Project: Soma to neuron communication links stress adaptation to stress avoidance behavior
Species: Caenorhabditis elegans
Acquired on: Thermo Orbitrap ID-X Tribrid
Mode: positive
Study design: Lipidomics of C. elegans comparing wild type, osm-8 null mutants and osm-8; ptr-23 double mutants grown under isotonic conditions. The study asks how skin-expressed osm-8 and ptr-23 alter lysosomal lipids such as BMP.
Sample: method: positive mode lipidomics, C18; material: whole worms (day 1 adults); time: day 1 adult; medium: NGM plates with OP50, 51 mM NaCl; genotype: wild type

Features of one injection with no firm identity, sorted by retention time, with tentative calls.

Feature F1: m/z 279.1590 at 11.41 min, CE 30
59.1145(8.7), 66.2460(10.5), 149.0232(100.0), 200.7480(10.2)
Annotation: [M+H]+ of C16H22O4; a weak lead is Dibutyl phthalate, CCCCOC(=O)c1ccccc1C(=O)OCCCC or something close to it. Likely class: Benzene and substituted derivatives. This scan alone may not settle the call.
Assigned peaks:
- 149.0232 = C8H5O3+
Candidates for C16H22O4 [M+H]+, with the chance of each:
- Dibutyl phthalate, CCCCOC(=O)c1ccccc1C(=O)OCCCC, p=0.29
- Diisobutyl phthalate, CC(C)COC(=O)c1ccccc1C(=O)OCC(C)C, p=0.09
- Octyl hydrogen phthalate, CCCCCCCCOC(=O)c1ccccc1C(=O)O, p=0.06
- none of these, p=0.56

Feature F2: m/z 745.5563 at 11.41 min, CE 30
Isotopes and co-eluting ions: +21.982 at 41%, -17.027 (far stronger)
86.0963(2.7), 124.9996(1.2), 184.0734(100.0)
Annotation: [M+H]+ of C41H78NO8P; a weak lead is CCCCCCC=CCCCCCCCC(=O)OCC(COP(=O)(O)OCCN(C)C)OC(=O)CCCCCCCCC=CCCCCCCC or something close to it. Likely class: Glycerophospholipids. The selected precursor is its M+1 isotope peak.

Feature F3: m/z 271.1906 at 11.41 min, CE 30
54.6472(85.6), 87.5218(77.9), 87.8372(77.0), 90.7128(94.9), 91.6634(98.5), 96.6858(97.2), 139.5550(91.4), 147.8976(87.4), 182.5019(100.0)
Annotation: Tentative composition C15H27O4+. This ion alone may not settle the call. Much of the strong signal is not assigned to this ion. The spectrum may be mixed.

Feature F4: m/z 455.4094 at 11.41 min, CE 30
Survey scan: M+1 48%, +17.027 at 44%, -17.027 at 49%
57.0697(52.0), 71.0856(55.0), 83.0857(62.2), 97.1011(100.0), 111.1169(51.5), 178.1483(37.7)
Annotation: The ion is C28H55O4+. This scan alone may not settle the call.
Assigned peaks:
- 57.0697 = C4H9+
- 71.0856 = C5H11+
- 83.0857 = C6H11+
- 97.1011 = C7H13+
- 111.1169 = C8H15+
Candidates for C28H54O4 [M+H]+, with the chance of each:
- 2-ethylhexyl 12-acetyloxyoctadecanoate, CCCCCCC(CCCCCCCCCCC(=O)OCC(CC)CCCC)OC(C)=O, p=0.10
- dibutyl 7-ethyloctadecanedioate, CCCCOC(=O)CCCCCCCCCCC(CC)CCCCCC(=O)OCCCC, p=0.04
- none of these, p=0.86

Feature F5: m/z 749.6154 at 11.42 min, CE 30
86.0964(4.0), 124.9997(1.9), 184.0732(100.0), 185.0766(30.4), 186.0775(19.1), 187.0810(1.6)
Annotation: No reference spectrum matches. Formula candidates: C41H86N2O7P+ (score 0.25, explains 77%). The spectrum may be mixed.

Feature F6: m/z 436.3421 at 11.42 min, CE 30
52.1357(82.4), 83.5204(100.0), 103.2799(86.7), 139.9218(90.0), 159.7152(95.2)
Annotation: Tentative composition C26H46NO4+. This scan alone may not settle the call. Much of the strong signal is not assigned to this ion.

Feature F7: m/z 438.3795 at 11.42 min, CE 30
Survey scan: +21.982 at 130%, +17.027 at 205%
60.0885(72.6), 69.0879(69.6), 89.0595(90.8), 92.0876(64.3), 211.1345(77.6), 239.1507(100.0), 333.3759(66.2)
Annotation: The ion is C23H52NO6+. This scan alone may not settle the call.

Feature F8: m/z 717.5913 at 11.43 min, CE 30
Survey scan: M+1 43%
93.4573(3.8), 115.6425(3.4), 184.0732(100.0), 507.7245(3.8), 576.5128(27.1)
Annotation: Probably SM 35:1;O2, C40H81N2O6P, as [M+H]+.
Assigned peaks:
- 184.0732 = C5H15NO4P+

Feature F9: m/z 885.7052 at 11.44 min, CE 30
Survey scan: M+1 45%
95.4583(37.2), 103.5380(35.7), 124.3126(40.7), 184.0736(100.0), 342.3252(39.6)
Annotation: Tentative composition C50H98N2O8P+. This scan alone may not settle the call.

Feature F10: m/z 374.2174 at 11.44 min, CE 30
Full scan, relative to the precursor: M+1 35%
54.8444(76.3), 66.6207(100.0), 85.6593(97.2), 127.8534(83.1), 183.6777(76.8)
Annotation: Tentative composition C18H32NO7+. This scan alone may not settle the call. Much of the strong signal is not assigned to this ion.

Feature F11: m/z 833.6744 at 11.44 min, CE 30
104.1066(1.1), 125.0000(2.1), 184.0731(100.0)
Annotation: Probably PC 38:1, C46H90NO8P, as [M+NH4]+.
Assigned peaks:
- 184.0731 = C5H15NO4P+

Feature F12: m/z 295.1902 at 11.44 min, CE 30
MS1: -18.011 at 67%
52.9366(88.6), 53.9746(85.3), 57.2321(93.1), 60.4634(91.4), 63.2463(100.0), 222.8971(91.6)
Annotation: Tentative composition C17H27O4+. This scan alone may not settle the call. Much of the strong signal is not assigned to this ion.

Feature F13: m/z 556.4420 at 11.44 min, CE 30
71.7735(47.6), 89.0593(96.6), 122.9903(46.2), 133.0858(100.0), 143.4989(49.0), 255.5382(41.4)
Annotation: Tentative composition C28H62NO9+.
Assigned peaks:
- 89.0593 = C4H9O2+
- 133.0858 = C6H13O3+
Candidates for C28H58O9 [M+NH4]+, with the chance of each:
- Octaethylene glycol monododecyl ether, CCCCCCCCCCCCOCCOCCOCCOCCOCCOCCOCCOCCO, p=0.43
- none of these, p=0.57

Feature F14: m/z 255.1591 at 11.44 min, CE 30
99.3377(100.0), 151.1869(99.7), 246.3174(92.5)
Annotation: Tentative composition C14H23O4+. This ion alone may not settle the call. Much of the strong signal is not assigned to this ion. The spectrum may be mixed.

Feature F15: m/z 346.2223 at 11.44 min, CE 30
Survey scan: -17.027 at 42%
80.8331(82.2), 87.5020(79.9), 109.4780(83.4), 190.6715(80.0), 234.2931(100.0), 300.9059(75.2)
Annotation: Tentative composition C17H32NO6+. This scan alone may not settle the call. Much of the strong signal is not assigned to this ion.

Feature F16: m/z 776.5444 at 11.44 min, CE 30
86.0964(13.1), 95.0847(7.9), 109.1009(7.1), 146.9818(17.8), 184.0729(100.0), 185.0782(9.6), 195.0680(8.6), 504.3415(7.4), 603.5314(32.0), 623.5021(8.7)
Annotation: A weak lead: PS 35:1, C41H78NO10P, [M+H]+. This scan alone may not settle the call. The spectrum may be mixed.
Assigned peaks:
- 86.0964 = C5H12N+
- 95.0847 = C7H11+
- 109.1009 = C8H13+
- 184.0729 = C5H15NO4P+
